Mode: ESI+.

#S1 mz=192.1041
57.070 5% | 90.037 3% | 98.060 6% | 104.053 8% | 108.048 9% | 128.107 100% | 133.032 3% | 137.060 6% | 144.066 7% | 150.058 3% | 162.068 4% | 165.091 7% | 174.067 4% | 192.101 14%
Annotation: C8H18NO2S+; most likely C8H17NO2S as [M+H]+. No structure assigned. Eluted at 1.1 min.

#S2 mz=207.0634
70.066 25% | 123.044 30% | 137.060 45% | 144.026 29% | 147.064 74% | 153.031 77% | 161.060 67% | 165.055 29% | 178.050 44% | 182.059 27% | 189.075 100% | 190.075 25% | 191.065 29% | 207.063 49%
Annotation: Precursor loses 3 H2O to 153.031. Small ions: 70.066 C4H8N+. Often a marker: 70.066 (proline immonium); isomers are possible. No confident formula. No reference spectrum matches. Eluted at 0.9 min.

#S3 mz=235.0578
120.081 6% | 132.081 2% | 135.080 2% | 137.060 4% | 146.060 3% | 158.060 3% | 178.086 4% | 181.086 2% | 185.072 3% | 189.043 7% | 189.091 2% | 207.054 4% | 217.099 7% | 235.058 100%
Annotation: No confident formula. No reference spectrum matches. Eluted at 0.9 min.

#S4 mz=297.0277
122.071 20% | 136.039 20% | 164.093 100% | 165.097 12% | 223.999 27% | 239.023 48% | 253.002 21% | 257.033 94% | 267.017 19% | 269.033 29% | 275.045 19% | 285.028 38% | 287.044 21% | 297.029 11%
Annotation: Precursor loses CO to 269.033, CH2O to 267.017. No confident formula. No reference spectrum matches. Eluted at 1.1 min.

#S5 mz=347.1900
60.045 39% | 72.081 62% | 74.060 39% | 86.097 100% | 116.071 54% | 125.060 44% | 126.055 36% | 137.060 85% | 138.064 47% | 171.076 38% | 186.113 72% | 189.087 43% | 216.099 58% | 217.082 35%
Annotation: Small ions: 116.071 C5H10NO2+, 86.097 C5H12N+, 74.060 C3H8NO+, 72.081 C4H10N+, 60.045 C2H6NO+. Often a marker: 86.097 (leucine or isoleucine immonium); isomers are possible. No confident formula. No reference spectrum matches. Eluted at 0.8 min.

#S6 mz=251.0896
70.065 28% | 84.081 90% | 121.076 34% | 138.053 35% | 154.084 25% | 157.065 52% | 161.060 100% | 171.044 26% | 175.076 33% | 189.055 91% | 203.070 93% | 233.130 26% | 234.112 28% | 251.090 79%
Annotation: Small ions: 121.076 C7H9N2+, 84.081 C5H10N+, 70.065 C4H8N+. Often a marker: 84.081 (lysine or pipecolate immonium), 70.065 (proline immonium); isomers are possible. Ranked ion formulas (unconfirmed): C7H16N4O4P+ (score 0.39, explains 69%). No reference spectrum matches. Eluted at 1.0 min.

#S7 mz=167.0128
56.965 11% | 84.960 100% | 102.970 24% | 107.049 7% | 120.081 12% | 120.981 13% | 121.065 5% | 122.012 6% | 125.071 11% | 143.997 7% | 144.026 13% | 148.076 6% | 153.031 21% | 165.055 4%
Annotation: Reads as calcium adduct ion (CaC5H7N2O2+). A better scan would help confirm this. Eluted at 1.1 min.

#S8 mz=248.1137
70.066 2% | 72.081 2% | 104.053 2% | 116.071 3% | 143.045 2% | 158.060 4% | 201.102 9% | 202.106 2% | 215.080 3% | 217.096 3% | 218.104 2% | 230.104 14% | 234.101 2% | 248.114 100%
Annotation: Precursor loses H2O to 230.104, CH2O to 218.104, C5H8O4 to 116.071, C6H8O6 to 72.081. Small ions: 116.071 C5H10NO2+, 72.081 C4H10N+, 70.066 C4H8N+. No confident formula. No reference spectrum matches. Eluted at 0.9 min.

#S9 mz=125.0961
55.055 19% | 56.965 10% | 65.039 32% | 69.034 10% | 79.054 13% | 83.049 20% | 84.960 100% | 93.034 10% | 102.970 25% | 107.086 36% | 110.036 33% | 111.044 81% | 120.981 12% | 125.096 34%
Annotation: Precursor loses H2O to 107.086, C3H6 to 83.049, C2H6O to 79.054, C4H8 to 69.034. Tentative composition C8H13O+. May be an in-source fragment. Some main peaks are unassigned, so the spectrum may be mixed. Eluted at 1.0 min.

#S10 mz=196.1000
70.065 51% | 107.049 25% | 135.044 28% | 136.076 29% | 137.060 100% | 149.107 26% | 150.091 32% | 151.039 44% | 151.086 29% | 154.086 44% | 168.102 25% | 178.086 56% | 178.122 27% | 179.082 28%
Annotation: No confident formula. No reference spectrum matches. Eluted at 1.1 min.

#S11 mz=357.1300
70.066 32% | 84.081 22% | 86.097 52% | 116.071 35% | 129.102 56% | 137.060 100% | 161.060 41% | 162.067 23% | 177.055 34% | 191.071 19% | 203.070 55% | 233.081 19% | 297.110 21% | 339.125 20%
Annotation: Precursor loses C2H4O2 to 297.110. Small ions: 116.071 C5H10NO2+, 86.097 C5H12N+, 84.081 C5H10N+, 70.066 C4H8N+. Often a marker: 86.097 (leucine or isoleucine immonium), 84.081 (lysine or pipecolate immonium), 70.066 (proline immonium); isomers are possible. No confident formula. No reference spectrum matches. Eluted at 1.1 min.

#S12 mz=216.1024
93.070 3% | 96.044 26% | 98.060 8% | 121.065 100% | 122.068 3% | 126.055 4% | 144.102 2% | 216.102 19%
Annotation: C13H14NO2+; most likely C13H13NO2 as [M+H]+. No structure assigned. Eluted at 1.0 min.

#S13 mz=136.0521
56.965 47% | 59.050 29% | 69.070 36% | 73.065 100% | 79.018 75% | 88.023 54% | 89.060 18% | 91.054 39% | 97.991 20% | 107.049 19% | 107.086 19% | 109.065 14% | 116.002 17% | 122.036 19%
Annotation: Small ions: 91.054 C7H7+, 79.018 C5H3O+, 73.065 C4H9O+, 69.070 C5H9+, 59.050 C3H7O+. Often a marker: 91.054 (benzyl or tropylium); isomers are possible. No confident formula. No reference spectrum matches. Eluted at 0.9 min.

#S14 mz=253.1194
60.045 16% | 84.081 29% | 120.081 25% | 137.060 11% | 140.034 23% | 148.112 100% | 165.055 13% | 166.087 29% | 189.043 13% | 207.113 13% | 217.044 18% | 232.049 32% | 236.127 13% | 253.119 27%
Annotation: Precursor loses CH2O2 to 207.113. Tentatively Ser-phe, NC(CO)C(=O)NC(Cc1ccccc1)C(=O)O or a related isomer (C12H16N2O4, [M+H]+). Eluted at 0.9 min.
Ranked candidates for C12H16N2O4 [M+H]+: Ser-phe, NC(CO)C(=O)NC(Cc1ccccc1)C(=O)O 55%; something else 45%

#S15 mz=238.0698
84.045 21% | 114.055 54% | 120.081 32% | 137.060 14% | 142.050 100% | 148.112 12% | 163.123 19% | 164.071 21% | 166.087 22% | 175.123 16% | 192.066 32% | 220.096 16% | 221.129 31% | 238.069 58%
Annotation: Precursor loses CH2O2 to 192.066. Small ions: 142.050 C6H8NO3+, 120.081 C8H10N+, 114.055 C5H8NO2+, 84.045 C4H6NO+. Often a marker: 120.081 (phenylalanine immonium), 84.045 (glutamate or glutamine fragment); isomers are possible. Ranked ion formulas (unconfirmed): C11H12NO5+ (score 0.79, explains 62%). The first would be C11H11NO5 as [M+H]+. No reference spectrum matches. Eluted at 0.9 min.

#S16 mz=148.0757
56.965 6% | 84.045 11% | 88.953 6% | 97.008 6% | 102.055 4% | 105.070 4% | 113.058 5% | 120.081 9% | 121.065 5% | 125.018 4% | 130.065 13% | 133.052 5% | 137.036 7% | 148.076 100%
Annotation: Precursor loses H2O to 130.065, HCN to 121.065, CO to 120.081, HNCO to 105.070. C9H10NO+; most likely C9H9NO as [M+H]+. No structure assigned. Eluted at 1.1 min.

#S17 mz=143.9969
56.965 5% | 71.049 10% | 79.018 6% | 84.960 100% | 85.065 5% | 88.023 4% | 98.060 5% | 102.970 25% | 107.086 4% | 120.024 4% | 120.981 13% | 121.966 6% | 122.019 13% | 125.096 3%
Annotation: Likely inorganic or metal-containing ion. Eluted at 1.1 min.

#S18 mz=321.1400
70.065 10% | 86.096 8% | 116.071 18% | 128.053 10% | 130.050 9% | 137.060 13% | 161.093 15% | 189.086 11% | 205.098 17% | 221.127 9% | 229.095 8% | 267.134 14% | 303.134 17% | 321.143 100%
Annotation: Small ions: 130.050 C5H8NO3+, 116.071 C5H10NO2+, 86.096 C5H12N+, 70.065 C4H8N+. Often a marker: 86.096 (leucine or isoleucine immonium), 70.065 (proline immonium); isomers are possible. No confident formula. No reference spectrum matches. Eluted at 0.8 min.

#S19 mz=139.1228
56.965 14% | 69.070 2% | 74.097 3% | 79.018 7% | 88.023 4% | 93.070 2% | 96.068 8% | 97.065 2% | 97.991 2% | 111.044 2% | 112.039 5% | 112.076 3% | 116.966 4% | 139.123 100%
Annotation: C8H15N2+; most likely C8H14N2 as [M+H]+. No structure assigned. Eluted at 0.9 min.

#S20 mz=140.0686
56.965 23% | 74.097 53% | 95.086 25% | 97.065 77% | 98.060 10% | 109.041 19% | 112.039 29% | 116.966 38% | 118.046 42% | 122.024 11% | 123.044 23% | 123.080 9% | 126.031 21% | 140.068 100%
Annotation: Tentative composition C5H11NNaO2+. May be an in-source fragment. Some main peaks are unassigned, so the spectrum may be mixed. Eluted at 1.0 min.

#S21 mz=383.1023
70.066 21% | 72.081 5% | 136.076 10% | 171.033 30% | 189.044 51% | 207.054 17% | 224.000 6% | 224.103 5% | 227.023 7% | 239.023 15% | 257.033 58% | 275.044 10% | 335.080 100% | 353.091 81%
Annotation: Precursor loses CH2O to 353.091. Small ions: 72.081 C4H10N+, 70.066 C4H8N+. Often a marker: 70.066 (proline immonium); isomers are possible. Ranked ion formulas (unconfirmed): C15H19N4O6S+ (score 0.45, explains 95%). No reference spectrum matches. Eluted at 0.8 min.

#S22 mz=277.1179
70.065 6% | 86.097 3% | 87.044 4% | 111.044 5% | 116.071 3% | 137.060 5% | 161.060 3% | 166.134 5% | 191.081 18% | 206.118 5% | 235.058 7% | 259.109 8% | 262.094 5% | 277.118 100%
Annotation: Precursor loses H2O to 259.109. C14H17N2O4+; most likely C14H16N2O4 as [M+H]+. No structure assigned. Eluted at 1.0 min.

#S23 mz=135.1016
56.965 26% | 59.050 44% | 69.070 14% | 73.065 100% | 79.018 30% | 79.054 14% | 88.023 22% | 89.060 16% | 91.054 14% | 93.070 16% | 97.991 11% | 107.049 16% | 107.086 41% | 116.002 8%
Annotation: Precursor loses C2H6O to 89.060. Tentatively 2-(2-Ethoxyethoxy)ethanol, CCOCCOCCO (C6H14O3, [M+H]+). Eluted at 0.8 min.

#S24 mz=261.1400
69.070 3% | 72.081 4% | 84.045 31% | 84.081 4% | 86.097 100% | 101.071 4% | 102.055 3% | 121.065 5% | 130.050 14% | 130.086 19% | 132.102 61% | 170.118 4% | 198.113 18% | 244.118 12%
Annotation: Small ions: 86.097 C5H12N+, 84.045 C4H6NO+. Often a marker: 86.097 (leucine or isoleucine immonium), 84.045 (glutamate or glutamine fragment); isomers are possible. No confident formula. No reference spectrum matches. Eluted at 0.9 min.

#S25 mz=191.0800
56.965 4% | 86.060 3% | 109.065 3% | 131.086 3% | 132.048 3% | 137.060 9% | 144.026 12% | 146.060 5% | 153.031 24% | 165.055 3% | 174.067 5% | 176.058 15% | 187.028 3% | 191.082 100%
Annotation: Small ions: 86.060 C4H8NO+. No confident formula. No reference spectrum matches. Eluted at 0.8 min.

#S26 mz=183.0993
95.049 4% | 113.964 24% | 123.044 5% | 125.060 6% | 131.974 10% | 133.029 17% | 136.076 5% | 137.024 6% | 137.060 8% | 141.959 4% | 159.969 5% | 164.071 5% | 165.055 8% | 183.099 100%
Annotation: Tentative composition C6H11N6O+. Eluted at 1.0 min.

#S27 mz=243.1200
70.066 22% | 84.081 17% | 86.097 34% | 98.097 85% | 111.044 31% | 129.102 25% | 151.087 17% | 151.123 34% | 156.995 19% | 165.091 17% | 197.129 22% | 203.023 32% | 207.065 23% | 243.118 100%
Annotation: Small ions: 151.123 C9H15N2+, 151.087 C8H11N2O+, 98.097 C6H12N+, 86.097 C5H12N+, 84.081 C5H10N+. Often a marker: 86.097 (leucine or isoleucine immonium), 84.081 (lysine or pipecolate immonium); isomers are possible. No confident formula. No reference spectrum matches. Eluted at 0.8 min.

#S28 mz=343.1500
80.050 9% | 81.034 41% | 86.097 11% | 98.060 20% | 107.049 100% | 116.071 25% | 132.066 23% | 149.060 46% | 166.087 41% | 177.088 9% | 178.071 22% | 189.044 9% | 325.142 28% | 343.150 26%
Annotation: Tentatively Pyloricidin D, NC(CO)C(O)C(O)C(O)C(=O)NC(CC(=O)O)c1ccccc1 (C15H22N2O7, [M+H]+). Class: Carboxylic acids and derivatives. Eluted at 0.9 min.
Ranked candidates for C15H22N2O7 [M+H]+: Pyloricidin D, NC(CO)C(O)C(O)C(O)C(=O)NC(CC(=O)O)c1ccccc1 65%; something else 35%

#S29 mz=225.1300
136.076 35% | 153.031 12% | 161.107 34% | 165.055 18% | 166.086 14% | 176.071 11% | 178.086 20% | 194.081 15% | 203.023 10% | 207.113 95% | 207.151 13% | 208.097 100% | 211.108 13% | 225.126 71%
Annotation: No confident formula. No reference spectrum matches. Eluted at 1.0 min.

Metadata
Organism or sample type: Homo sapiens
Instrument: Q Exactive
Preparation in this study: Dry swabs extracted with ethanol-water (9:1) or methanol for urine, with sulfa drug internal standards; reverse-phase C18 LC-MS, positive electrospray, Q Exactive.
Extract: ethanol-water (9:1)
Method: C18 positive ESI, Q Exactive
Material: feces
Clinical group: healthy
Title: Amerindians UrbanizationGradient
